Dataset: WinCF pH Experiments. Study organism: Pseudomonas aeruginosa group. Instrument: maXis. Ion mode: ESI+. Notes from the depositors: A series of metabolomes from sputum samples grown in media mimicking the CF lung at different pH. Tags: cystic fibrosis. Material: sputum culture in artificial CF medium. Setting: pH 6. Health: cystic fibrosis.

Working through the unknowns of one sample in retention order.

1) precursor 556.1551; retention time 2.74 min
81.029 244
112.050 99 C4H6N3O+
136.060 999 C4H10NO4+
137.061 116
155.076 103
200.143 99 C14H18N+
209.082 107
377.989 101
464.171 101
500.668 101
Interpretation: Best ion formula, uncertain: C20H27N7O10P+. Confidence 0.57.
Possible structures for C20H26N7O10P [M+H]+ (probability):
  Cc1cn(C2CC(OP(=O)(O)OCC3OC(n4cnc5c(N)ncnc54)CC3O)C(CO)O2)c(=O)[nH]c1=O, p=0.38
  Cc1cn(C2CC(O)C(COP(=O)(O)OC3CC(n4cnc5c(N)ncnc54)OC3CO)O2)c(=O)[nH]c1=O, p=0.05
  not listed, p=0.57

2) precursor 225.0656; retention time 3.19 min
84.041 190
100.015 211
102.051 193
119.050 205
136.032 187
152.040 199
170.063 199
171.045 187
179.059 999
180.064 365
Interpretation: Tentatively phenazine-1-carboxylic acid, O=C(O)c1cccc2nc3ccccc3nc12 or a related isomer (C13H8N2O2, [M+H]+). Some main peaks are unassigned, so the spectrum may be mixed.

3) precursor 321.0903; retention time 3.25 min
110.971 135
145.080 133
145.103 160
172.075 321 C11H10NO+
182.054 232
183.064 126
200.070 999 C12H10NO2+
200.101 209
201.070 259 C8H13N2O2S+
202.119 126
Interpretation: Best ion formula, uncertain: C15H17N2O4S+. Confidence 0.60.
Possible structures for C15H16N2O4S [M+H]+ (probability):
  COCCNS(=O)(=O)c1ccc2c3c(cccc13)C(=O)N2C, p=0.09
  NC(CSC1CC(=O)C=CC1=Nc1ccc(O)cc1)C(=O)O (in silico), p=0.05
  not listed, p=0.86

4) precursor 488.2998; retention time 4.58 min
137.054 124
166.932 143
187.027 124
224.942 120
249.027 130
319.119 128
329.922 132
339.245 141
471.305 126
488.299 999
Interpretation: Best ion formula, uncertain: C26H43NNaO6+. This scan alone may not settle the call.

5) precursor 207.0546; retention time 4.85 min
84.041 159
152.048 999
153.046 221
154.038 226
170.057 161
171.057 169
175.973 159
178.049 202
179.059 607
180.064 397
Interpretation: Ion formula C13H7N2O+; adduct and structure open. This scan alone may not settle the call. Some main peaks are unassigned, so the spectrum may be mixed.

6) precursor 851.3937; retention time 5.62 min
360.239 57
437.193 999
438.196 198
439.190 53
439.255 115 C20H39O10+
455.163 98
456.167 56
489.030 61
588.733 53
619.323 55
Interpretation: Best ion formula, uncertain: C48H60NaO12+. This scan alone may not settle the call. Confidence 0.66.

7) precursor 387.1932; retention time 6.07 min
119.086 76 C9H11+
147.117 117 C11H15+
150.097 72
175.015 999
176.020 157
193.030 132
227.040 157
275.066 242 C13H11N2O5+
331.131 432
333.143 74 C17H21N2O5+
Interpretation: Tentatively C#CCCCCC(=O)NC(=O)CC(NC(=O)CCc1ccc(C)cc1)C(=O)O or a related isomer (C21H26N2O5, [M+H]+). This scan alone may not settle the call. Confidence 0.69.
Possible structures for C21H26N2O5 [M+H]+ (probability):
  C#CCCCCC(=O)NC(=O)CC(NC(=O)CCc1ccc(C)cc1)C(=O)O, p=0.27
  not listed, p=0.73

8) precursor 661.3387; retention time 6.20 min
135.081 365 C9H11O+
173.095 217 C12H13O+
191.105 172 C12H15O2+
209.116 999 C12H17O3+
210.122 231
253.106 174 C13H17O5+
329.226 142 C25H29+
437.196 835 C26H29O6+
493.256 618 C30H37O6+
494.265 182 C30H38O6+•
Interpretation: Best ion formula, uncertain: C39H49O9+. This scan alone may not settle the call. Confidence 0.77.
Possible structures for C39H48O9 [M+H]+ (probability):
  COC(O)COc1ccc(C(C)(C)c2ccc(OCC(O)COc3ccc(C(C)(C)c4ccc(OCC(O)OC)cc4)cc3)cc2)cc1, p=0.15
  CC(C)(c1ccc(OCC(O)CO)cc1)c1ccc(OCC(O)COc2ccc(C(C)(C)c3ccc(OCC(O)CO)cc3)cc2)cc1, p=0.09
  not listed, p=0.76

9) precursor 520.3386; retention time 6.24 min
86.096 106 C5H12N+
107.082 50
124.997 118
135.080 63 C9H11O+
173.129 50
184.072 999
185.073 86
338.277 48
339.285 66
402.848 49
Interpretation: Tentatively the lipid LPC 18:2 (C26H50NO7P, [M+H]+). Confidence 0.57.

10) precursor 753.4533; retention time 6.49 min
86.093 63
184.074 92
337.236 100
339.250 463 C18H36NaO4+
340.252 189
341.177 107
369.771 58
437.194 999 C24H30NaO6+
438.197 485
439.198 121
Interpretation: Best ion formula, uncertain: C42H66NaO10+. Confidence 0.62.

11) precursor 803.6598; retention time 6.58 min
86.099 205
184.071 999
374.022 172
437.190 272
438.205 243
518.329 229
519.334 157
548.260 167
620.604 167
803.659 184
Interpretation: Best ion formula, uncertain: C45H92N2O7P+. This scan alone may not settle the call.

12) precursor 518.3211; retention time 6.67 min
67.044 71
146.979 191
160.956 68
184.072 999
295.214 72
313.279 70
314.268 93 C18H36NO3+
397.670 74
459.251 216
460.255 100
Interpretation: Best ion formula, uncertain: C24H50NNaO7P+. Class: Glycerophospholipids. Confidence 0.57.

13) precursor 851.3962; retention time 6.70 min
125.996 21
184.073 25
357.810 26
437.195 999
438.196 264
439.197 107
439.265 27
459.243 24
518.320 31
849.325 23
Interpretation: Best ion formula, uncertain: C48H60NaO12+. Confidence 0.73.

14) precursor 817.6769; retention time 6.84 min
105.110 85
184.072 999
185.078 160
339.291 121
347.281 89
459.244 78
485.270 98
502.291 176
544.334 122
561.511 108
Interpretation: Tentatively the lipid PC O-38:2 (C46H90NO7P, [M+NH4]+). Confidence 0.57.

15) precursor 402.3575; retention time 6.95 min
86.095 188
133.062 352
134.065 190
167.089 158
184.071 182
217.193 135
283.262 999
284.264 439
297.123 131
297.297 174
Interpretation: Best ion formula, uncertain: C23H48NO4+. Some main peaks are unassigned, so the spectrum may be mixed.

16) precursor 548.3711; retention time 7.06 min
99.085 129
184.072 999
184.093 125
185.076 173
240.032 127
251.116 135 C13H17NO4+•
279.161 142
293.203 233
305.209 152
377.297 136
Interpretation: Best ion formula, uncertain: C28H55NO7P+. Class: Glycerophospholipids. Confidence 0.87.

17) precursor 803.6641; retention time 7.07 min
84.038 98
120.008 90
184.072 999
264.267 173 C18H34N+
265.268 132
561.507 119
602.584 128 C40H76NO2+
604.603 87 C40H78NO2+
689.665 93 C41H90N2O3P+
803.666 128 precursor
Interpretation: Best ion formula, uncertain: C45H92N2O7P+.

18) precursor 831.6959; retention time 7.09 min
78.894 57
184.073 999
185.076 128
293.214 67
560.498 149
561.503 87 C33H70O4P+
562.510 69
649.644 63
689.652 106
831.691 72 precursor
Interpretation: Tentatively the lipid SM 42:0;O4 (C47H97N2O8P, [M+H-H2O]+). Confidence 0.57.

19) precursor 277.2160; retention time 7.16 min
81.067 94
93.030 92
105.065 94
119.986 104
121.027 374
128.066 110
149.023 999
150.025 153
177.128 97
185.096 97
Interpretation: Best ion formula, uncertain: C18H29O2+. Some main peaks are unassigned, so the spectrum may be mixed.

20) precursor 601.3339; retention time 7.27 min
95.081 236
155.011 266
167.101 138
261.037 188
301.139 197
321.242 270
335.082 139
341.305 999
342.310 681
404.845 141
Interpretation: Tentatively the lipid LPI 18:0 (C27H53O12P, [M+H]+).

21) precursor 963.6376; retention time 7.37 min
149.136 156
184.071 152
341.305 524 C21H41O3+
424.271 150
464.319 249
482.326 999
483.326 616
484.335 154
524.376 173
560.522 173 C33H70NO5+
Interpretation: Best ion formula, uncertain: C46H97N2O14P2+. This scan alone may not settle the call. Confidence 0.70.

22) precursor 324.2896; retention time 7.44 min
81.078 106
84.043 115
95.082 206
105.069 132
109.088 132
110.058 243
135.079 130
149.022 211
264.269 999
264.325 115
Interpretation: Ion formula C20H38NO2+; adduct and structure open.

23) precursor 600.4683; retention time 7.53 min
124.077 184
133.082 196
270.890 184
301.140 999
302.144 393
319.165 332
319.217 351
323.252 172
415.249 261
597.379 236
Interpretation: Ion formula C30H66NO10+; adduct and structure open. This scan alone may not settle the call. Some main peaks are unassigned, so the spectrum may be mixed.

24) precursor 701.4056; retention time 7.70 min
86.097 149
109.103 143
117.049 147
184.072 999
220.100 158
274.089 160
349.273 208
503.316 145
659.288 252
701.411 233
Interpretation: Small ions: 86.097 C5H12N+.

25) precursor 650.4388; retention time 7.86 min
184.072 999
185.075 107
264.271 240
297.240 146 C18H33O3+
304.264 84 C20H34NO+
321.235 79
349.231 91
349.276 67
350.263 198
351.272 113 C18H39O6+
Interpretation: Best ion formula, uncertain: C33H65NO9P+. Class: Glycerophospholipids. Confidence 0.74.

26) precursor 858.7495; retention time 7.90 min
184.073 223
204.091 113
283.015 139
321.240 335 C20H33O3+
560.501 999 C36H66NO3+
561.110 111
561.504 398
562.506 176
647.644 127 C47H83+
675.623 145
Interpretation: Best ion formula, uncertain: C54H100NO6+. This scan alone may not settle the call. Confidence 0.78.

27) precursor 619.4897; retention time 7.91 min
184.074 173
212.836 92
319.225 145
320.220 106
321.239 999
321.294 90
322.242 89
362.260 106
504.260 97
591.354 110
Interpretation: Best ion formula, uncertain: C38H67O6+. This scan alone may not settle the call.

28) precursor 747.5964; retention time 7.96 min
104.117 60
184.072 999
184.104 62
186.078 105
265.252 89 C18H33O+
447.272 66
603.532 100
604.535 83
605.549 198
606.562 67
Interpretation: Tentatively the lipid SM 36:1;O3 (C41H83N2O7P, [M+H]+). This scan alone may not settle the call. Confidence 0.56.

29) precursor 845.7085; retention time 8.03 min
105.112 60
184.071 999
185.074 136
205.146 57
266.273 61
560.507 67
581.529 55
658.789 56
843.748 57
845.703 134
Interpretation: Best ion formula, uncertain: C48H98N2O7P+. This scan alone may not settle the call.

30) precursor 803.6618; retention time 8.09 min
184.072 999
185.076 77
264.268 183 C18H34N+
265.274 75
602.583 148 C40H76NO2+
603.596 56
605.597 63 C39H77N2O2+
620.598 62 C40H78NO3+
661.612 64
803.666 163 precursor
Interpretation: Best ion formula, uncertain: C45H92N2O7P+. Class: Glycerophospholipids. Confidence 0.74.

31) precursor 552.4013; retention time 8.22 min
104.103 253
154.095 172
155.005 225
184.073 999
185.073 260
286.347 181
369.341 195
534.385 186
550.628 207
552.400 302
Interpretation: Ion C28H59NO7P+, likely [M+H]+ of C28H58NO7P; structure open.

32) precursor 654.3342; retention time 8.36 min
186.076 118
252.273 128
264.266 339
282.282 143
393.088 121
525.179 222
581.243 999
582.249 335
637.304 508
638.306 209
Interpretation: Neutral losses: NH3 to 637.304.

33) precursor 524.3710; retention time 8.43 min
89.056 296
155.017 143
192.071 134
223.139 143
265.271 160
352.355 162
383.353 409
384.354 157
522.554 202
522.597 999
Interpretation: Best ion formula, uncertain: C26H55NO7P+.

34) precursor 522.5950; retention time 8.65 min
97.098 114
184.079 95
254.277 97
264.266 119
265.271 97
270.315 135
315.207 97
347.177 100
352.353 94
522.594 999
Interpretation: Best ion formula, uncertain: C36H76N+. This scan alone may not settle the call.
